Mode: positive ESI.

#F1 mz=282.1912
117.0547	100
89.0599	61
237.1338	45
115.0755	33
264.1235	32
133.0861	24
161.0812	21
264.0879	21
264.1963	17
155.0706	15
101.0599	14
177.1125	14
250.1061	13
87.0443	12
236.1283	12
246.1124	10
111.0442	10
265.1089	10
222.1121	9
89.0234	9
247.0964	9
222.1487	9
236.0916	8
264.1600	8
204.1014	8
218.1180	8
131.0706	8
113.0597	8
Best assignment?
C12H28NO6+; most likely C12H24O6 as [M+NH4]+. No structure assigned. Estimated probability 0.78. RT 3.5 min.
Assigned peaks: m/z 87.0443 C4H7O2+ (C8H21NO4 lost); m/z 89.0234 C3H5O3+ (C9H23NO3 lost); m/z 89.0599 C4H9O2+ (C8H19NO4 lost); m/z 101.0599 C5H9O2+ (C7H19NO4 lost); m/z 111.0442 C6H7O2+ (C6H21NO4 lost); m/z 113.0597 C6H9O2+ (C6H19NO4 lost); m/z 115.0755 C6H11O2+ (C6H17NO4 lost); m/z 117.0547 C5H9O3+ (C7H19NO3 lost); m/z 131.0706 C6H11O3+ (C6H17NO3 lost); m/z 155.0706 C8H11O3+ (C4H17NO3 lost); m/z 177.1125 C8H17O4+ (C4H11NO2 lost); m/z 237.1338 C10H21O6+ (C2H7N lost)

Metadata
Source given for the study: Ocean Environmental Samples
Mass spectrometer: Q Exactive
Run details: method: Q Exactive
Dataset: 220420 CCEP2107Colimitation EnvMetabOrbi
Keywords: Ocean
